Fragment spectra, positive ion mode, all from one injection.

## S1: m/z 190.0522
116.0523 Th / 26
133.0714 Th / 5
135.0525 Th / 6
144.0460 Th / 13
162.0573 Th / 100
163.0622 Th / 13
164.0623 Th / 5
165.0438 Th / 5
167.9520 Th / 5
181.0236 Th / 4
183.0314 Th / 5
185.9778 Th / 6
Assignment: Best ion formula, uncertain: C7H12NO3S+. The call may need more than this one scan. RT = 1.1 min

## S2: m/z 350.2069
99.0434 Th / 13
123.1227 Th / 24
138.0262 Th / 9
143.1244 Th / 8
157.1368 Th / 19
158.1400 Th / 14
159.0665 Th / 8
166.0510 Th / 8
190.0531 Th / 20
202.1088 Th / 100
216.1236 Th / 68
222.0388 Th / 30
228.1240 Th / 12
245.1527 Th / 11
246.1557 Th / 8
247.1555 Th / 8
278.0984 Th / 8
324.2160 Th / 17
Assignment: Ion C18H28N3O4+, likely [M+H]+ of C18H27N3O4; structure open. A better scan would help confirm this. RT = 3.1 min.
Annotated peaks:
159.0665: C7H11O4+
166.0510: C8H8NO3+
202.1088: C9H16NO4+
216.1236: C10H18NO4+
228.1240: C11H18NO4+
245.1527: C11H21N2O4+

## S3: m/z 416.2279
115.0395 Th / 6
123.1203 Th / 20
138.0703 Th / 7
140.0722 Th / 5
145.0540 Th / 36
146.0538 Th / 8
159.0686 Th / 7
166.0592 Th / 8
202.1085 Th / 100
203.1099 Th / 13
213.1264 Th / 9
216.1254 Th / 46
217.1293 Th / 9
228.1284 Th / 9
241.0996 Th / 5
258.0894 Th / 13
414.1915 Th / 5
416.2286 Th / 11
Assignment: Ion C20H34NO8+, likely [M+H]+ of C20H33NO8; structure open. A better scan would help confirm this. RT = 2.9 min.
Annotated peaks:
115.0395: C5H7O3+
140.0722: C7H10NO2+
145.0540: C9H7NO+•
202.1085: C9H16NO4+
216.1254: C10H18NO4+
416.2286: precursor
Ranked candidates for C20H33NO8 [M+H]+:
COC(=O)CCC(=O)OCCN1C(C)(C)CC(OC(=O)CCC(=O)O)CC1(C)C (in silico) (0.16)
not listed (0.84)

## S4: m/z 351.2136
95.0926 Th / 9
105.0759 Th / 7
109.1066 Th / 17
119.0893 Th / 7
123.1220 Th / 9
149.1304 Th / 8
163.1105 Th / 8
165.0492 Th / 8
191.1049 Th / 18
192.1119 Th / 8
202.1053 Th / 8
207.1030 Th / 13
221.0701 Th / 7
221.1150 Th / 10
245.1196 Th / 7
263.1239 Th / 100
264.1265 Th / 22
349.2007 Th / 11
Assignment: Ion formula C18H32NaO5+; adduct and structure open. A better scan would help confirm this. RT = 5.1 min

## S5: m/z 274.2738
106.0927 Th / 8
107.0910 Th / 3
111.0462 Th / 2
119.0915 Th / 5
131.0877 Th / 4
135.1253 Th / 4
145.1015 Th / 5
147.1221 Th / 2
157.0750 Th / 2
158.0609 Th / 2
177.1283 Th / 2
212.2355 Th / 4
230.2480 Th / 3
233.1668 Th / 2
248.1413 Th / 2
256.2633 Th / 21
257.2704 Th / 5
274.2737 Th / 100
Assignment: Ion C16H36NO2+, likely [M+H]+ of C16H35NO2; structure open. RT = 4.9 min

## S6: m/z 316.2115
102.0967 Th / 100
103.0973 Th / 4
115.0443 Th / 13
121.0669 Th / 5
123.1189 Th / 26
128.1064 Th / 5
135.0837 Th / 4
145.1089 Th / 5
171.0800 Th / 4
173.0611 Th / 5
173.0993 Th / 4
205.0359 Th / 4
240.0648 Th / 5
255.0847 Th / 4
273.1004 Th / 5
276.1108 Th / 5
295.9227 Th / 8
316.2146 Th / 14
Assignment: Best ion formula, uncertain: C16H30NO5+. A better scan would help confirm this. Much of the strong signal is not assigned to this ion. RT = 2.3 min

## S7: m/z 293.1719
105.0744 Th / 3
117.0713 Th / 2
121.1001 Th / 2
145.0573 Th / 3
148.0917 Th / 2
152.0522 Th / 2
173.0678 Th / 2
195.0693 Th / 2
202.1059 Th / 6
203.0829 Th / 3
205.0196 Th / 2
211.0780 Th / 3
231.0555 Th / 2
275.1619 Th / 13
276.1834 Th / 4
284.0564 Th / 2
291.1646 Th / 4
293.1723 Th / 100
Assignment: Best ion formula, uncertain: C15H26NaO4+. RT = 2.8 min

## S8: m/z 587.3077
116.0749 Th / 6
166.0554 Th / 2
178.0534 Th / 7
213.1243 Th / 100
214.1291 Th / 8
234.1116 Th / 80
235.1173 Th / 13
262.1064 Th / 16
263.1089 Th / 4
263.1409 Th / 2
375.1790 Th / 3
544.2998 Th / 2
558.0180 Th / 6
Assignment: Ion C30H43N4O8+, likely [M+H]+ of C30H42N4O8; structure open. Another ion of the same compound would help confirm this. RT = 4.0 min.
Annotated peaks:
213.1243: C10H17N2O3+

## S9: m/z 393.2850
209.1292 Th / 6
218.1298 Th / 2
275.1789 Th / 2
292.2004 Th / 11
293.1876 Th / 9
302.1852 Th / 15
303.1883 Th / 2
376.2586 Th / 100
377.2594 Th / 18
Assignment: Tentatively CC(C)(C)C(=O)Nc1cc(NC(=O)C(C)(C)C)cc(NC(=O)C(C)(C)C)c1 (C21H33N3O3, [M+NH4]+). RT = 5.2 min.
Annotated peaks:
209.1292: C11H17N2O2+
293.1876: C16H25N2O3+
376.2586: C21H34N3O3+ (loss of NH3)
Ranked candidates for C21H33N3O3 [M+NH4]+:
CC(C)(C)C(=O)Nc1cc(NC(=O)C(C)(C)C)cc(NC(=O)C(C)(C)C)c1 (0.67)
N-[3,5-bis(2-methylbutanoylamino)phenyl]-2-methylbutanamide, CCC(C)C(=O)Nc1cc(NC(=O)C(C)CC)cc(NC(=O)C(C)CC)c1 (0.05)
not listed (0.28)

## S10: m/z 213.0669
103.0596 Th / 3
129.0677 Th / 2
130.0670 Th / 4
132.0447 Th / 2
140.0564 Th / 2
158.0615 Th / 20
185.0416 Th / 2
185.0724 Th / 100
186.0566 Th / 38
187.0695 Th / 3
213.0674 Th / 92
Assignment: [M+H]+ of C12H8N2O2, probably 2-Amino-3H-phenoxazin-3-one, Nc1cc2nc3ccccc3oc-2cc1=O. Likely class: Benzoxazines. RT = 3.9 min.
Annotated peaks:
158.0615: C10H8NO+ (loss of C2HNO)
185.0724: C11H9N2O+ (loss of CO)
186.0566: C11H8NO2+ (loss of HCN)
213.0674: precursor
Ranked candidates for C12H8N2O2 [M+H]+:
2-Amino-3H-phenoxazin-3-one, Nc1cc2nc3ccccc3oc-2cc1=O (0.89)
not listed (0.11)

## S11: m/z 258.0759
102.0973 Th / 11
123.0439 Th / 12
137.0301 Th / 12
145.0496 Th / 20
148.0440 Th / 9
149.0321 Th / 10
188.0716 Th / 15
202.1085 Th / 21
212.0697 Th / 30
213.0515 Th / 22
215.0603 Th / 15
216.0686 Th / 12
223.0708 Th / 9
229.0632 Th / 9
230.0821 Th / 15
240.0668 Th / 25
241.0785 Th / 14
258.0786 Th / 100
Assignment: Ion formula C14H12NO4+; adduct and structure open. RT = 3.3 min

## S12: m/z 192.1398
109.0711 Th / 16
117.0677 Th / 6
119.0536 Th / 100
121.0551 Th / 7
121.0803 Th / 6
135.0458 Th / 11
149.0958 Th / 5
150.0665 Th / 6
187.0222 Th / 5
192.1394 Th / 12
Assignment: Ion formula C12H18NO+; adduct and structure open. Much of the strong signal is not assigned to this ion. RT = 4.5 min

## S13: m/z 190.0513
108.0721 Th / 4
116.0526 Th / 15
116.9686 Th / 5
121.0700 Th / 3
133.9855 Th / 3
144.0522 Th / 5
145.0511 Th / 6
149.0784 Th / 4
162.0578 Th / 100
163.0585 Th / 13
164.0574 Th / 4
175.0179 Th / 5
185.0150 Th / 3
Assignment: Best ion formula, uncertain: C7H12NO3S+. A better scan would help confirm this. RT = 1.1 min

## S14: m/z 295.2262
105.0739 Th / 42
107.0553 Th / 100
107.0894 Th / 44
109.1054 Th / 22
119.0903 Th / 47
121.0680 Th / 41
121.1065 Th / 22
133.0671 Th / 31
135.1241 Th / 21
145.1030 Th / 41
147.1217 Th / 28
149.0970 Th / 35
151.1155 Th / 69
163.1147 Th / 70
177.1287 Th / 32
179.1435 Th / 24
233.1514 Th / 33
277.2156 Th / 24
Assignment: Ion formula C18H31O3+; adduct and structure open. A better scan would help confirm this. Much of the strong signal is not assigned to this ion. RT = 5.1 min

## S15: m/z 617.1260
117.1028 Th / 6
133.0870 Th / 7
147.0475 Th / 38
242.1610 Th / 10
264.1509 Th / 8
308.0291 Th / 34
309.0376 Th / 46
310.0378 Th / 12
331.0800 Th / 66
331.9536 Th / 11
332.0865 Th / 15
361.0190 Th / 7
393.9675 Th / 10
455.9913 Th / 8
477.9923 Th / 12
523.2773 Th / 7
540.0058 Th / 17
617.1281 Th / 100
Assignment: Likely Tiliroside, O=C(C=Cc1ccc(O)cc1)OCC1OC(Oc2c(-c3ccc(O)cc3)oc3cc(O)cc(O)c3c2=O)C(O)C(O)C1O or a close isomer (C30H26O13, [M+Na]+). Likely class: Flavonoids. RT = 3.9 min.
Annotated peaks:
133.0870: C6H13O3+
331.0800: C15H16NaO7+
617.1281: precursor
Ranked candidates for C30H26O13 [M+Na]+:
Tiliroside, O=C(C=Cc1ccc(O)cc1)OCC1OC(Oc2c(-c3ccc(O)cc3)oc3cc(O)cc(O)c3c2=O)C(O)C(O)C1O (0.35)
O=C(C=Cc1ccc(O)cc1)C(O)C1OC(Oc2c(-c3ccc(O)cc3)oc3cc(O)cc(O)c3c2=O)C(O)C(O)C1O (0.03)
not listed (0.62)

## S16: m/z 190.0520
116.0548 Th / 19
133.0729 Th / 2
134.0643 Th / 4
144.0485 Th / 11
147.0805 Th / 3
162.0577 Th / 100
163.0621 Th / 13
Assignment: Best ion formula, uncertain: C7H12NO3S+. The call may need more than this one scan. RT = 1.2 min

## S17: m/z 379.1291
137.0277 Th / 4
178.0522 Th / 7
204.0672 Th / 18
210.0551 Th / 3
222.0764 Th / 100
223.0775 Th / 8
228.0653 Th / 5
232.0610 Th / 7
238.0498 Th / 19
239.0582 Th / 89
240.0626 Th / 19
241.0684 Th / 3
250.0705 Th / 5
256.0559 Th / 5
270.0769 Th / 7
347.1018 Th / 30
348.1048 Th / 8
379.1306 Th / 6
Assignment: Reads as metal adduct ion. RT = 3.2 min

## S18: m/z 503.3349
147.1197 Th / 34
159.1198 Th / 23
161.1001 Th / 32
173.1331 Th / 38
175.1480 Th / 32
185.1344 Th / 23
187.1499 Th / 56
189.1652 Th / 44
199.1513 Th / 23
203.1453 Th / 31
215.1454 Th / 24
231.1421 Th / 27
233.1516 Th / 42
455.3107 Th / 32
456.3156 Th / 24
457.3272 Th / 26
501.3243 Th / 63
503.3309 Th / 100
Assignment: Not annotated. RT = 4.6 min

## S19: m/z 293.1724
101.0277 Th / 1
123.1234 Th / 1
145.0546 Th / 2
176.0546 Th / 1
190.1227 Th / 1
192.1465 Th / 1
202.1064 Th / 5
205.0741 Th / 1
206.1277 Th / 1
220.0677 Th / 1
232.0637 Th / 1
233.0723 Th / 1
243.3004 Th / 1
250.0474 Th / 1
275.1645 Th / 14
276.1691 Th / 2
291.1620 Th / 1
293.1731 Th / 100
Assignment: Ion C15H26NaO4+, likely [M+Na]+ of C15H26O4; structure open. A better scan would help confirm this. RT = 2.8 min.
Annotated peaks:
275.1645: C15H24NaO3+ (loss of H2O)
293.1731: precursor

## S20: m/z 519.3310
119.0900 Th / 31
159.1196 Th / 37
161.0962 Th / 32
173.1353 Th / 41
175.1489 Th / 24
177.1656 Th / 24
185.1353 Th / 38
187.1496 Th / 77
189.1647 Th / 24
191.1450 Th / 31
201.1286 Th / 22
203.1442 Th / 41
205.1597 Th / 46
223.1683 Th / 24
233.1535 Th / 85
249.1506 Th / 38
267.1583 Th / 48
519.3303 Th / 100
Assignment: Best ion formula, uncertain: C30H47O7+. RT = 4.2 min.
Annotated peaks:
161.0962: C11H13O+
175.1489: C13H19+
177.1656: C13H21+
187.1496: C14H19+
189.1647: C14H21+
191.1450: C13H19O+
201.1286: C14H17O+
203.1442: C14H19O+
205.1597: C14H21O+
233.1535: C15H21O2+
249.1506: C15H21O3+
519.3303: precursor
Ranked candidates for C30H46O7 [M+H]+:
CC1CCC2C(C)C(OC3OC4OC5(C)CCC6C(C)CCC(C3C)C46O5)OC3OC4(C)CCC1C32O4 (0.15)
not listed (0.85)

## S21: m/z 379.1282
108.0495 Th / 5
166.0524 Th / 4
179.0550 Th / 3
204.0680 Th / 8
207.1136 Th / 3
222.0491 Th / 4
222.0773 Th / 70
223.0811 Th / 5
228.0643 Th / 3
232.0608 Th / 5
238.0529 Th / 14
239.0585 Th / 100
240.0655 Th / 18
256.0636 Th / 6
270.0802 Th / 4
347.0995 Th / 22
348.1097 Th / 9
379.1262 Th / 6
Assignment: Reads as metal adduct ion. RT = 3.2 min

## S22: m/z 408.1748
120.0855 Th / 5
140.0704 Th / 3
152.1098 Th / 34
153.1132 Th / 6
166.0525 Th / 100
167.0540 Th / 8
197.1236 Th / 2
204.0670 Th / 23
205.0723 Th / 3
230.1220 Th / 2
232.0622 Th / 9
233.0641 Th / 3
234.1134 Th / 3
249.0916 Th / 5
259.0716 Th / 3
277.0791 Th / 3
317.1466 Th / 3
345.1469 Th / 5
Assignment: Best ion formula, uncertain: C19H26N3O7+. RT = 3.1 min.
Annotated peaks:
166.0525: C11H6N2+•
204.0670: C11H10NO3+
232.0622: C12H10NO4+
249.0916: C17H13O2+
345.1469: C18H21N2O5+ (loss of CH5NO2)

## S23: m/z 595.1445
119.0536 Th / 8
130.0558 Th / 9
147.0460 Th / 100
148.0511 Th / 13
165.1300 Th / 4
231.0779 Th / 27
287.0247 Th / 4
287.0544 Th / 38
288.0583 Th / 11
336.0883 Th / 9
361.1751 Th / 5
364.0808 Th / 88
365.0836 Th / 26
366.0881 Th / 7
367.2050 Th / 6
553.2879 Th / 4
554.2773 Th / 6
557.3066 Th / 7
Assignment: Tentatively Tiliroside, O=C(C=Cc1ccc(O)cc1)OCC1OC(Oc2c(-c3ccc(O)cc3)oc3cc(O)cc(O)c3c2=O)C(O)C(O)C1O or a related isomer (C30H26O13, [M+H]+). RT = 3.9 min.
Annotated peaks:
147.0460: C9H7O2+
287.0247: C7H11O12+
287.0544: C15H11O6+
364.0808: C17H16O9+•
Ranked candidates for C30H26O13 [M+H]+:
Tiliroside, O=C(C=Cc1ccc(O)cc1)OCC1OC(Oc2c(-c3ccc(O)cc3)oc3cc(O)cc(O)c3c2=O)C(O)C(O)C1O (0.22)
O=C(C=Cc1ccc(O)cc1)OCC1OC(Oc2cc3c(O)cc(=O)cc-3oc2-c2ccc(O)c(O)c2)C(O)C(O)C1O (0.06)
buddlenoid A, O=C(C=Cc1ccc(O)cc1)OCC1OC(Oc2cc(O)c3c(=O)c(O)c(-c4ccc(O)cc4)oc3c2)C(O)C(O)C1O (0.04)
not listed (0.68)

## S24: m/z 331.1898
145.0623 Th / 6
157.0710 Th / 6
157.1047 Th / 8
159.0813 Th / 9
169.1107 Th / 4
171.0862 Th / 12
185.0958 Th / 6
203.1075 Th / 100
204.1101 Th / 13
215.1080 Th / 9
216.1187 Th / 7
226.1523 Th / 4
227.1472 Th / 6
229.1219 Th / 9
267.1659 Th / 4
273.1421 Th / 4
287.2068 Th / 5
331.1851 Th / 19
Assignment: Ion C20H27O4+, likely [M+H]+ of C20H26O4; structure open. RT = 4.6 min.
Annotated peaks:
159.0813: C11H11O+
185.0958: C13H13O+
203.1075: C13H15O2+
215.1080: C14H15O2+
229.1219: C15H17O2+

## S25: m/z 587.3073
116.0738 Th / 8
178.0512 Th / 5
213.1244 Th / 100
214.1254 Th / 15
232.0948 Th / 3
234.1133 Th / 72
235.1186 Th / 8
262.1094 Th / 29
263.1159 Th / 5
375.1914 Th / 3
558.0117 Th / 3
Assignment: Ion C30H43N4O8+, likely [M+H]+ of C30H42N4O8; structure open. Another ion of the same compound would help confirm this. RT = 4.0 min.
Annotated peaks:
178.0512: C9H8NO3+
213.1244: C10H17N2O3+
234.1133: C13H16NO3+
262.1094: C14H16NO4+

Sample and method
Source: Trachymyrmex septentrionalis
Acquired on: impact
Treatment: Trichoderma sp. JKS1884
Extract: dichloromethane-methanol 2:1
Dataset: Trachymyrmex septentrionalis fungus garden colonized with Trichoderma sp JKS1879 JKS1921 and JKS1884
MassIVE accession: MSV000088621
